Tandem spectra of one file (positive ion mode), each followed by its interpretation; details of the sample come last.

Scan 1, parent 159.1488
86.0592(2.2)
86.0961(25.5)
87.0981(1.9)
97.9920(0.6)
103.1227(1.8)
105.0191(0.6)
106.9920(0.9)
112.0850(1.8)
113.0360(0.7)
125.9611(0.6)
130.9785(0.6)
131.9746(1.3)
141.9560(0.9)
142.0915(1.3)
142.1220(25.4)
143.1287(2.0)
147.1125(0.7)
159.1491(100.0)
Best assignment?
C8H19N2O+; most likely C8H18N2O as [M+H]+. No structure assigned. A better scan would help confirm this. Retention time: 0.5 min.
Possible structures for C8H18N2O [M+H]+ (probability): C3:0 Cadaverine, CCC(=O)NCCCCCN 0.16 | none of these 0.84
Peak assignments: 86.0592: C4H8NO+ (loss of C4H11N) | 86.0961: C5H12N+ (loss of C3H7NO) | 103.1227: C5H15N2+ (loss of C3H4O) | 142.1220: C8H16NO+ (loss of NH3) | 159.1491: precursor

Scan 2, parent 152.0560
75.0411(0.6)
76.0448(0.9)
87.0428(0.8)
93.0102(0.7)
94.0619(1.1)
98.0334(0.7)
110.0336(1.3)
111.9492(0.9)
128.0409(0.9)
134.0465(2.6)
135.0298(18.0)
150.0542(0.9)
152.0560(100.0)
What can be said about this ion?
The ion is C4H10NO5+. A better scan would help confirm this. Retention time: 0.5 min.

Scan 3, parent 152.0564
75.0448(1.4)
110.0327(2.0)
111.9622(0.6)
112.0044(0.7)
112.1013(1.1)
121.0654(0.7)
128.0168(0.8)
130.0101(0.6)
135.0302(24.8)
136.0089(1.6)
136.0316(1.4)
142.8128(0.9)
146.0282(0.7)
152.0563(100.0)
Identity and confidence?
The ion is C5H6N5O+. A better scan would help confirm this. Retention time: 0.6 min.
Peak assignments: 135.0302: C5H3N4O+ (loss of NH3) | 152.0563: precursor

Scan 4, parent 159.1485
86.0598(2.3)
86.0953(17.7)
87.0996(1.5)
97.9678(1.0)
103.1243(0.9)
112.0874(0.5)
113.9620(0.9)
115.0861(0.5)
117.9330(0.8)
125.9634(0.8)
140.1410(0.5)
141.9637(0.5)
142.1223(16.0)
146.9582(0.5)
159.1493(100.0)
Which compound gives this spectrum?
C8H19N2O+; most likely C8H18N2O as [M+H]+. No structure assigned. A better scan would help confirm this. Retention time: 0.6 min.
Possible structures for C8H18N2O [M+H]+ (probability): C3:0 Cadaverine, CCC(=O)NCCCCCN 0.18 | none of these 0.82
Peak assignments: 86.0598: C4H8NO+ (loss of C4H11N) | 86.0953: C5H12N+ (loss of C3H7NO) | 142.1223: C8H16NO+ (loss of NH3) | 159.1493: precursor

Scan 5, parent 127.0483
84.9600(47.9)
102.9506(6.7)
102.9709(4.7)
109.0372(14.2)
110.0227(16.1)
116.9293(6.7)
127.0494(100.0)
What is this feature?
Reads as inorganic or metal-containing ion. A better scan would help confirm this. Retention time: 0.7 min.

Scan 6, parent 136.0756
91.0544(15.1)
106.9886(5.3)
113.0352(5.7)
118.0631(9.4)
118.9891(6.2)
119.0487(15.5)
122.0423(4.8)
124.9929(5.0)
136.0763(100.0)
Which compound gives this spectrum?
The ion is C8H10NO+. A better scan would help confirm this. Retention time: 0.7 min.

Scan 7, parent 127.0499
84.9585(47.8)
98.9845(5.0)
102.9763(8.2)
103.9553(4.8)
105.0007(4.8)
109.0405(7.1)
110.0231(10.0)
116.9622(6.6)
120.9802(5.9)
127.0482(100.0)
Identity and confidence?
Mass differences fit NH3 to 110.0231. Low-mass fragments fit 110.0231 C5H4NO2+. Retention time: 0.7 min.

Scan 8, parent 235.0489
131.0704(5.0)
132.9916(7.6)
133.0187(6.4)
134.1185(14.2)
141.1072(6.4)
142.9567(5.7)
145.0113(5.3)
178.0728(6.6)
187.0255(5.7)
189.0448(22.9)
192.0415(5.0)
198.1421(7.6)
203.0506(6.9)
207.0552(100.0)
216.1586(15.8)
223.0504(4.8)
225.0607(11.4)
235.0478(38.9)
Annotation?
Reads as metal adduct ion. A better scan would help confirm this. Retention time: 0.7 min.

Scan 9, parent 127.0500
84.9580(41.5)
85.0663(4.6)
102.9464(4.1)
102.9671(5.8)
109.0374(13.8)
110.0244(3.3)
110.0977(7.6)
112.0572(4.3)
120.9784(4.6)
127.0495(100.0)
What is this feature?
The ion is C5H7N2O2+. A better scan would help confirm this. Retention time: 0.8 min.

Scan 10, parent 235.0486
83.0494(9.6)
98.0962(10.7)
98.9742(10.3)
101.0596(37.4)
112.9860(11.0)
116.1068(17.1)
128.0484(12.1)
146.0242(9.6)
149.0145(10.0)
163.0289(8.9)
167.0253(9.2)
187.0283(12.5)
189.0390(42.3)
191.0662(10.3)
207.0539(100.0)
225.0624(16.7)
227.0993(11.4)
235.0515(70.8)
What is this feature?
Reads as metal adduct ion. A better scan would help confirm this. Retention time: 0.8 min.

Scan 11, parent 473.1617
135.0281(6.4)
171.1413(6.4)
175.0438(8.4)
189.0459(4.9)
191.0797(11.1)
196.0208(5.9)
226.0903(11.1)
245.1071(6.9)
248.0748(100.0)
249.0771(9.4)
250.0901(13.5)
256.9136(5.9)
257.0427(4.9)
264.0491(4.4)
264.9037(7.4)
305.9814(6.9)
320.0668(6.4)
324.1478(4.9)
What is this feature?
The ion is C16H22N10NaO6+. A better scan would help confirm this. Retention time: 0.8 min.
Peak assignments: 191.0797: C8H9N5O+• | 226.0903: C6H13N5NaO3+ | 248.0748: C8H11N5NaO3+

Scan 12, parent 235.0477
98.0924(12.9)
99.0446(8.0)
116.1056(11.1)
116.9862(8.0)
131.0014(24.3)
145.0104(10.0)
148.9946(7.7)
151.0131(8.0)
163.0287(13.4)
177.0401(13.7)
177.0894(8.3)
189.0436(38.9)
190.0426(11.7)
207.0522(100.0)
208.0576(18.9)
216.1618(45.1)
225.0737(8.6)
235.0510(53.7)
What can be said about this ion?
Reads as metal adduct ion. A better scan would help confirm this. Retention time: 0.8 min.

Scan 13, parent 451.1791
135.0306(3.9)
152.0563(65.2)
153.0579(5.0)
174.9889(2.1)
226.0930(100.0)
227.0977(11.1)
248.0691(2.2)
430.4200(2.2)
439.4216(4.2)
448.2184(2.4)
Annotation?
[2M+H]+ of C8H11N5O3, probably Acyclovir, Nc1nc(O)c2ncn(COCCO)c2n1. Another ion of the same compound would help confirm this. Retention time: 0.8 min.
Peak assignments: 152.0563: C5H6N5O+ | 226.0930: C8H12N5O3+

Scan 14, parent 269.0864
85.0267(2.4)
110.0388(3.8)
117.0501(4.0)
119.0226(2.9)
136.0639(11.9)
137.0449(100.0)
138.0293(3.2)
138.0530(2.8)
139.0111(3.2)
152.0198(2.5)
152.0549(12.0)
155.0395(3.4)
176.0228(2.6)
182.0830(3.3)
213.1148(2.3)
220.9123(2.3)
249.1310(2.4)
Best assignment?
[M+H]+ of C10H12N4O5, probably Inosine, O=c1nc[nH]c2c1ncn2C1OC(CO)C(O)C1O. Retention time: 1.0 min.
Possible structures for C10H12N4O5 [M+H]+ (probability): Inosine, O=c1nc[nH]c2c1ncn2C1OC(CO)C(O)C1O 0.88 | none of these 0.12
Peak assignments: 137.0449: C5H5N4O+ (loss of C5H8O4) | 152.0549: C4H10NO5+ (loss of C6H3N3)

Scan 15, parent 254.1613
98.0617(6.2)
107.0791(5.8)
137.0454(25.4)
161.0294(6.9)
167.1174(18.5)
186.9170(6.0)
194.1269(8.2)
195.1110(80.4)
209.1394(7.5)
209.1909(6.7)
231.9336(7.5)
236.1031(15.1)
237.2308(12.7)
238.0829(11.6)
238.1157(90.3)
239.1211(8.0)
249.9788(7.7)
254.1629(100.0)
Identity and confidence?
Low-mass fragments fit 167.1174 C9H15N2O+, 137.0454 C5H5N4O+. Retention time: 1.3 min.

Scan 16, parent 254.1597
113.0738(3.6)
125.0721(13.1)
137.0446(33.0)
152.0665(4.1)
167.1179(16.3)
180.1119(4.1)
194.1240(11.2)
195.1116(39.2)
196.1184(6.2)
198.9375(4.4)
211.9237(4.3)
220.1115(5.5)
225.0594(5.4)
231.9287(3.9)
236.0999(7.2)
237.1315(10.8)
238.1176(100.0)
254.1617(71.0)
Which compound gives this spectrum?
Tentative composition C11H20N5O2+. A better scan would help confirm this. Retention time: 1.3 min.

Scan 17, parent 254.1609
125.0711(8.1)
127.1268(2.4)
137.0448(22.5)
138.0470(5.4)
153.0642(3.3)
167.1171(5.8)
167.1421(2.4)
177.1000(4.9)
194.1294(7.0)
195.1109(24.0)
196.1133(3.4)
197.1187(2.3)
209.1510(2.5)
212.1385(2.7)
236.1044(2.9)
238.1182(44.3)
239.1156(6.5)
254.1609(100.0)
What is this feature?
C11H20N5O2+; most likely C11H19N5O2 as [M+H]+. No structure assigned. Likely class: Carboxylic acids and derivatives. A better scan would help confirm this. Retention time: 1.3 min.
Possible structures for C11H19N5O2 [M+H]+ (probability): Verpacamide A, NC(N)=NCCCC1NC(=O)C2CCCN2C1=O 0.46 | none of these 0.54
Peak assignments: 125.0711: C6H9N2O+ (loss of C5H11N3O) | 137.0448: C5H5N4O+ (loss of C6H15NO) | 167.1171: C9H15N2O+ (loss of C2H5N3O) | 177.1000: C8H11N5+• | 195.1109: C8H13N5O+• | 212.1385: C10H18N3O2+ (loss of CH2N2) | 254.1609: precursor

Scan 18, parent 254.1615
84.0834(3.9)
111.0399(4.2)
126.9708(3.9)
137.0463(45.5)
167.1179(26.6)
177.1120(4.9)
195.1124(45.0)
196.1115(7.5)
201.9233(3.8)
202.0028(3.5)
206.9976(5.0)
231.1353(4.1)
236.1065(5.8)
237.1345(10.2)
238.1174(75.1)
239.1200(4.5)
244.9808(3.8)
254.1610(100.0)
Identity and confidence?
C11H20N5O2+; most likely C11H19N5O2 as [M+H]+. No structure assigned. Likely class: Carboxylic acids and derivatives. A better scan would help confirm this. Retention time: 1.3 min.
Possible structures for C11H19N5O2 [M+H]+ (probability): Verpacamide A, NC(N)=NCCCC1NC(=O)C2CCCN2C1=O 0.46 | none of these 0.54
Peak assignments: 137.0463: C5H5N4O+ (loss of C6H15NO) | 167.1179: C9H15N2O+ (loss of C2H5N3O) | 195.1124: C10H15N2O2+ (loss of CH5N3) | 237.1345: C11H17N4O2+ (loss of NH3) | 254.1610: precursor

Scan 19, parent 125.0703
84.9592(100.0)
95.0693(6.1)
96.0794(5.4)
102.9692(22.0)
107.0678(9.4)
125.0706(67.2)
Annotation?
Tentative composition C6H9N2O+. A better scan would help confirm this. Much of the strong signal is not assigned to this ion. Retention time: 1.4 min.

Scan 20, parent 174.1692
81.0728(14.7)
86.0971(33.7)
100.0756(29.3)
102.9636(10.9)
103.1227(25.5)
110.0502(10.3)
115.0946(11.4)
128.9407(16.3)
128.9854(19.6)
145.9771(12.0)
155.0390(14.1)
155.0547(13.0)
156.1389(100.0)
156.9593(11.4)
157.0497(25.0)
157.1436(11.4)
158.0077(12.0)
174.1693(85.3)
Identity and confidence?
Mass differences fit C3H9N to 115.0946. Low-mass fragments fit 103.1227 C5H15N2+. Retention time: 1.5 min.

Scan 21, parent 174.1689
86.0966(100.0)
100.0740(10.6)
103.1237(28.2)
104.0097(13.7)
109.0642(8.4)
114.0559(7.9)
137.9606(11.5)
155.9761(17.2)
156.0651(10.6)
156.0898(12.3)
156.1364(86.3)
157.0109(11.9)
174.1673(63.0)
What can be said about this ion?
No annotation. Retention time: 1.6 min.

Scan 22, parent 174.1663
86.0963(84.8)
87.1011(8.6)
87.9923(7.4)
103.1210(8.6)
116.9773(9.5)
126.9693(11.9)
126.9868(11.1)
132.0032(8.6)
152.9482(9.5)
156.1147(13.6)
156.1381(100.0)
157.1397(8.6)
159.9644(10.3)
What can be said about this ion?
Unassigned. Retention time: 1.6 min.

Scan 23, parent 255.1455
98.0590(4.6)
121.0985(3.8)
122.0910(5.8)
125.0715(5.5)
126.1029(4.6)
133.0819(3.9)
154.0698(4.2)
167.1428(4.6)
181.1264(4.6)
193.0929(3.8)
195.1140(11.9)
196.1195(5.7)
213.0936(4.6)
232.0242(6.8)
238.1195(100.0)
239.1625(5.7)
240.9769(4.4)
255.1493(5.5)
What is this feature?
The ion is C11H19N4O3+. A better scan would help confirm this. Retention time: 1.7 min.

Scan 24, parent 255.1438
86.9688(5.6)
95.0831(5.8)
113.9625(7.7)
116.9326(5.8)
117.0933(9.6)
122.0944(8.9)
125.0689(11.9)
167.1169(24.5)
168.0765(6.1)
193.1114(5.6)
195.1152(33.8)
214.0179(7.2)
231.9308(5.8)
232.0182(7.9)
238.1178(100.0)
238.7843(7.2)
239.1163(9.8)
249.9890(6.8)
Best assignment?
Tentative composition C11H19N4O3+. A better scan would help confirm this. Retention time: 1.7 min.
Peak assignments: 167.1169: C9H15N2O+ (loss of C2H4N2O2) | 168.0765: C7H10N3O2+ (loss of C4H9NO) | 238.1178: C11H16N3O3+ (loss of NH3)

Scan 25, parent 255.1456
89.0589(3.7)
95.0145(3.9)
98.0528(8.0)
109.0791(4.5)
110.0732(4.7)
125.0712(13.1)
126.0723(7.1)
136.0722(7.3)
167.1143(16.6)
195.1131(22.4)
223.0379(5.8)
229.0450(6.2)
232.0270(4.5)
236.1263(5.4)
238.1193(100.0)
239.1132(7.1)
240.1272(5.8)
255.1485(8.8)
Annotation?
Tentative composition C11H19N4O3+. A better scan would help confirm this. Retention time: 1.7 min.

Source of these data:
Organism: Homo sapiens
Acquired on: maXis impact HD
Method: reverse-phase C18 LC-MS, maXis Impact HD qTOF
Extract: 90% ethanol-water
Material: stool (fecal swab)
Project: American Gut Phase 1 - Metabolomics
